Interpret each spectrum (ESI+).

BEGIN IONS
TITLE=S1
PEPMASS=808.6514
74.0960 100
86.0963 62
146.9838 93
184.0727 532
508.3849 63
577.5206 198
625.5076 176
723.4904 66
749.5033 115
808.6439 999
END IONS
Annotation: Low-mass fragments fit 86.0963 C5H12N+, 74.0960 C4H12N+.

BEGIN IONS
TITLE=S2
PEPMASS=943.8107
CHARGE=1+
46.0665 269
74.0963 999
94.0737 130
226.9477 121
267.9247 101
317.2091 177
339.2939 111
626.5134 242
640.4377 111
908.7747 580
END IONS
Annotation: Ion formula probably C63H107O5+.

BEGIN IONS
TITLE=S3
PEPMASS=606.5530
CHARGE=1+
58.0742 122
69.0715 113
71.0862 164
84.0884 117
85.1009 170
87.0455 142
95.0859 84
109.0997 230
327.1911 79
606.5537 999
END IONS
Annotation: Low-mass fragments fit 95.0859 C7H11+, 85.1009 C6H13+, 71.0862 C5H11+.

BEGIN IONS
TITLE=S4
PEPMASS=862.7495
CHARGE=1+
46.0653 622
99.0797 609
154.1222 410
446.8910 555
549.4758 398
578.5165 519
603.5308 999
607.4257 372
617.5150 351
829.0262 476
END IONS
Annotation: Ion formula probably C53H100NO7+. The call may need more than this one scan.
Peak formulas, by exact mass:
- 617.5150: C39H69O5+
- 603.5308: C39H71O4+
- 578.5165: C36H68NO4+
- 154.1222: C9H16NO+
- 99.0797: C6H11O+

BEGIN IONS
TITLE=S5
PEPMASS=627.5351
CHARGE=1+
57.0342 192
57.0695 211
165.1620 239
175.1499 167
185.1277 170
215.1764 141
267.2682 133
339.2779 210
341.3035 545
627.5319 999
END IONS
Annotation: Ion formula probably C41H71O4+. The call may need more than this one scan.

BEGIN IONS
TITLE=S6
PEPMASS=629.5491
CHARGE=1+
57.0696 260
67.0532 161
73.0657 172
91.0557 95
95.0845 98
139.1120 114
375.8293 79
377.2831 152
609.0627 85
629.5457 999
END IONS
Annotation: Low-mass fragments fit 73.0657 C4H9O+, 57.0696 C4H9+. Tentative formulas, best first: C36H73N2O6+ 0.11.

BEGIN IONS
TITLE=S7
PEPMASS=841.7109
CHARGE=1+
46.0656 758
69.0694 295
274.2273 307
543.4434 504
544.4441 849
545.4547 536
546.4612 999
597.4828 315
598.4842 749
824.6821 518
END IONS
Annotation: Losses from the precursor: NH3 to 824.6821. Low-mass fragments fit 69.0694 C5H9+, 46.0656 C2H8N+.

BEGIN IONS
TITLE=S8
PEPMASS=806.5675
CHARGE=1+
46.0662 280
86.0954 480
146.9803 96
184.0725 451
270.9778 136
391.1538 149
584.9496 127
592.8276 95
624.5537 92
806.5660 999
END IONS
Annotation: Ion formula probably C46H81NO8P+. Likely class: Glycerophospholipids.
Peak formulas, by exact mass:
- 806.5660: C46H81NO8P+ precursor
- 184.0725: C5H15NO4P+
- 86.0954: C5H12N+
- 46.0662: C2H8N+

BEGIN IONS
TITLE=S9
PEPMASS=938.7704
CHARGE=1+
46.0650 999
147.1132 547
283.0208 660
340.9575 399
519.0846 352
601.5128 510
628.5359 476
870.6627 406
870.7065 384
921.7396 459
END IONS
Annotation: Losses from the precursor: NH3 to 921.7396, C5H8 to 870.7065. Low-mass fragments fit 46.0650 C2H8N+.

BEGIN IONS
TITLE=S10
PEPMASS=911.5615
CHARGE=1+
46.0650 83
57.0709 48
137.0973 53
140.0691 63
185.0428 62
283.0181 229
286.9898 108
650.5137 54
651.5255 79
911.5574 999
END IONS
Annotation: Likely the lipid PI 38:3 (C47H85O13P, [M+Na]+).
Peak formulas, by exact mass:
- 911.5574: C47H85NaO13P+ precursor
- 283.0181: C6H13NaO9P+
- 185.0428: C6H10NaO5+
- 57.0709: C4H9+

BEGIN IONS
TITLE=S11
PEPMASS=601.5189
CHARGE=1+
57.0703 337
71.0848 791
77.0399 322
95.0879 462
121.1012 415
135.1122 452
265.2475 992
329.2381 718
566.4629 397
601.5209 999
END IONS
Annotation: Low-mass fragments fit 135.1122 C5H15N2O2+, 121.1012 C9H13+, 71.0848 C5H11+, 57.0703 C4H9+.

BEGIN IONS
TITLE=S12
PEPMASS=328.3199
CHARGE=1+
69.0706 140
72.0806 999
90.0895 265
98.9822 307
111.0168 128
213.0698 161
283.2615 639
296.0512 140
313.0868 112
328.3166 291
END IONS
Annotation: Ion formula probably C20H42NO2+. The call may need more than this one scan.
Candidates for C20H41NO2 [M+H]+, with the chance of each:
- 0.10 1-(dimethylamino)ethyl hexadecanoate, CCCCCCCCCCCCCCCC(=O)OC(C)N(C)C
- 0.08 2-(dimethylamino)ethyl hexadecanoate, CCCCCCCCCCCCCCCC(=O)OCCN(C)C
- 0.82 something else
Peak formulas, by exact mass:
- 283.2615: C18H35O2+ (C2H7N lost)
- 72.0806: C4H10N+
- 69.0706: C5H9+

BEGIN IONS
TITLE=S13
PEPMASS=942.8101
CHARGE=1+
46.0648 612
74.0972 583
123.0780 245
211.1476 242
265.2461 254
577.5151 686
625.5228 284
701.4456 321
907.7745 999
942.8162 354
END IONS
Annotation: Losses from the precursor: H2O + NH3 to 907.7745. Low-mass fragments fit 74.0972 C4H12N+, 46.0648 C2H8N+.

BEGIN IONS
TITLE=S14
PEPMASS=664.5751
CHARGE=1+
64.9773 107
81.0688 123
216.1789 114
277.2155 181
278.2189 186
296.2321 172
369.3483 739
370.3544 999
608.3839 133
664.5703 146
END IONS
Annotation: No annotation.

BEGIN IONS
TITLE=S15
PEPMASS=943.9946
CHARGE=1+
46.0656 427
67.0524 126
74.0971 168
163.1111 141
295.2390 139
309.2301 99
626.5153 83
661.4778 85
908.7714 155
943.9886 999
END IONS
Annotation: Low-mass fragments fit 74.0971 C4H12N+, 46.0656 C2H8N+.

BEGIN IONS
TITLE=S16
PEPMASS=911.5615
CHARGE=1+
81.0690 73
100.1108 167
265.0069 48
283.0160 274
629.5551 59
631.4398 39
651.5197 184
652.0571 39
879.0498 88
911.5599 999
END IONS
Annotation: Likely the lipid PI 38:3 (C47H85O13P, [M+Na]+).
Peak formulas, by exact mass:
- 911.5599: C47H85NaO13P+ precursor
- 265.0069: C6H11NaO8P+
- 81.0690: C6H9+

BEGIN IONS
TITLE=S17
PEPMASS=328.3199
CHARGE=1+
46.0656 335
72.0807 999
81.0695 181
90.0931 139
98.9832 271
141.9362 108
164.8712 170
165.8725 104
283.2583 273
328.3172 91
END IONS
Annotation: Ion formula probably C20H42NO2+.
Candidates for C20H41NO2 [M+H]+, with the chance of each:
- 0.46 2-(dimethylamino)ethyl hexadecanoate, CCCCCCCCCCCCCCCC(=O)OCCN(C)C
- 0.03 2-(dimethylamino)ethyl 4,8,12-trimethyltridecanoate, CC(C)CCCC(C)CCCC(C)CCC(=O)OCCN(C)C
- 0.51 something else
Peak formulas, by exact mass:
- 328.3172: C20H42NO2+ precursor
- 81.0695: C6H9+
- 72.0807: C4H10N+
- 46.0656: C2H8N+

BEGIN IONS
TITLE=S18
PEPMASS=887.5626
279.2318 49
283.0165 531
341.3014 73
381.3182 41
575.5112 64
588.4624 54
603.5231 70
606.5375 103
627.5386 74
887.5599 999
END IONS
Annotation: Likely the lipid PI 36:1 (C45H85O13P, [M+Na]+).
Peak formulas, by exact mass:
- 887.5599: C45H85NaO13P+ precursor
- 627.5386: C41H71O4+
- 279.2318: C18H31O2+

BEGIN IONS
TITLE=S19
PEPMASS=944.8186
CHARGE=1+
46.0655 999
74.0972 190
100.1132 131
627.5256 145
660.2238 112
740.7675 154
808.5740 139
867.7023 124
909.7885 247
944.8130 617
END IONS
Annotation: Low-mass fragments fit 74.0972 C4H12N+, 46.0655 C2H8N+.

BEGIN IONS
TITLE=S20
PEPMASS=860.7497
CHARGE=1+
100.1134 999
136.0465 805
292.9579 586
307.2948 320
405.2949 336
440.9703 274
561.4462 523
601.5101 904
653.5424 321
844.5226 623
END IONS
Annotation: No confident match or formula.

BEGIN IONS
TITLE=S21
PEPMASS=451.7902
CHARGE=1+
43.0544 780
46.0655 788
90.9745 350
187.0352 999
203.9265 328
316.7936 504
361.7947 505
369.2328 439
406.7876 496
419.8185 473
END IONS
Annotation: Low-mass fragments fit 46.0655 C2H8N+, 43.0544 C3H7+.

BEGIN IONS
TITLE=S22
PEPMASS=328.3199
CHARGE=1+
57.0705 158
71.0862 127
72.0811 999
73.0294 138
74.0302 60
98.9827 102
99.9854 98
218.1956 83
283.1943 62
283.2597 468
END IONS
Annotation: Ion formula probably C20H42NO2+.
Candidates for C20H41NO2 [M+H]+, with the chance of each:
- 0.17 2-(dimethylamino)ethyl hexadecanoate, CCCCCCCCCCCCCCCC(=O)OCCN(C)C
- 0.83 something else
Peak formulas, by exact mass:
- 73.0294: C3H5O2+
- 72.0811: C4H10N+
- 71.0862: C5H11+
- 57.0705: C4H9+

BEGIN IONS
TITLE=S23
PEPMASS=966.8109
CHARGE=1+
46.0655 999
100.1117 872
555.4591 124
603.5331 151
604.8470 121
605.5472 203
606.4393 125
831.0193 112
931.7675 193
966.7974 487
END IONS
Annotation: Losses from the precursor: H2O + NH3 to 931.7675. Low-mass fragments fit 100.1117 C6H14N+, 46.0655 C2H8N+.

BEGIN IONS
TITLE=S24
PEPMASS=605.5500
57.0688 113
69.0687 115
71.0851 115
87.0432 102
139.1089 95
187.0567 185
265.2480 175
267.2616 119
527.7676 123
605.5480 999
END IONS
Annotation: Ion formula probably C39H73O4+.

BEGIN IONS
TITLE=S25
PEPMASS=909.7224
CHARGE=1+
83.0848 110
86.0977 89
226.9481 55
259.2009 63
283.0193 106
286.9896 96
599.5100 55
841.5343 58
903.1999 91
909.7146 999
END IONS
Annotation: Low-mass fragments fit 83.0848 C6H11+.

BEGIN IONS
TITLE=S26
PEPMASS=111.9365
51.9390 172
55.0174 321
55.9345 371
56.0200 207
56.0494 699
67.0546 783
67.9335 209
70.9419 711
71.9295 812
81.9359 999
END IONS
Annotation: Unknown.

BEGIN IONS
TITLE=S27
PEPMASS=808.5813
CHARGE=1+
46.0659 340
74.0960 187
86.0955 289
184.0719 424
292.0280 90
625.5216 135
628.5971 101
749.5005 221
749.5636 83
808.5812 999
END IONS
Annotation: Ion formula probably C44H84NNaO8P+. A better scan would help confirm this.
Peak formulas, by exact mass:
- 808.5812: C44H84NNaO8P+ precursor
- 625.5216: C41H69O4+
- 86.0955: C5H12N+
- 74.0960: C4H12N+
- 46.0659: C2H8N+

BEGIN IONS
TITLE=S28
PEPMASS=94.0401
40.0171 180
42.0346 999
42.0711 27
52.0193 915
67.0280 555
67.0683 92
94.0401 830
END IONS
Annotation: Ion formula probably C4H4N3+. The call may need more than this one scan.
Candidates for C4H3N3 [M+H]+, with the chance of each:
- 0.06 1H-imidazole-5-carbonitrile, N#Cc1cnc[nH]1
- 0.05 2-(aminomethylidene)propanedinitrile, N#CC(C#N)=CN
- 0.89 something else
Peak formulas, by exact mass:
- 94.0401: C4H4N3+ precursor
- 67.0280: C3H3N2+ (HCN lost)
- 52.0193: C3H2N+ (CH2N2 lost)
- 40.0171: C2H2N+ (C2H2N2 lost)

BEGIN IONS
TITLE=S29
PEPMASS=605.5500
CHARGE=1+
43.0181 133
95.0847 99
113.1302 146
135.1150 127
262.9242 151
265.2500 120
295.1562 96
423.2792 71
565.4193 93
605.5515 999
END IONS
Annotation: Ion formula probably C39H73O4+.

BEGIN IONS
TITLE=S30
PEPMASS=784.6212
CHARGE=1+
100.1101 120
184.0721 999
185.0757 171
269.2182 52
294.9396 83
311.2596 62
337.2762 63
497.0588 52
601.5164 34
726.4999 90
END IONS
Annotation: Ion formula probably C45H87NO7P+.
Peak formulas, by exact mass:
- 184.0721: C5H15NO4P+

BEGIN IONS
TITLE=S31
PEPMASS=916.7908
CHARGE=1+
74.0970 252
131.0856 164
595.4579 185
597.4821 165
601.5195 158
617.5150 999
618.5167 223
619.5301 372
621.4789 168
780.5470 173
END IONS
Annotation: Low-mass fragments fit 131.0856 C10H11+, 74.0970 C4H12N+.

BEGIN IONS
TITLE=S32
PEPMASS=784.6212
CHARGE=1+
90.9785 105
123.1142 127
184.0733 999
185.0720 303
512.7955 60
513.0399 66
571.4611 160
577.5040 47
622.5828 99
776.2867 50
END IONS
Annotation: Ion formula probably C45H87NO7P+.
Peak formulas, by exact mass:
- 184.0733: C5H15NO4P+

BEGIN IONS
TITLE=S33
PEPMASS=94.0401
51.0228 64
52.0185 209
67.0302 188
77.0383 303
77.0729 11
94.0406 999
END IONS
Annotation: Likely formula C4H3N3 ([M+H]+, ion C4H4N3+).

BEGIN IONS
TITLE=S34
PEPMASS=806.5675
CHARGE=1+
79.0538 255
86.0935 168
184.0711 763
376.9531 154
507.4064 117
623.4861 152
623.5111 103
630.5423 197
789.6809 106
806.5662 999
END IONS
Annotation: Ion formula probably C46H81NO8P+.

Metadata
Organism or sample type: Homo sapiens
Instrument: 6545 Q-TOF LC/MS
Title: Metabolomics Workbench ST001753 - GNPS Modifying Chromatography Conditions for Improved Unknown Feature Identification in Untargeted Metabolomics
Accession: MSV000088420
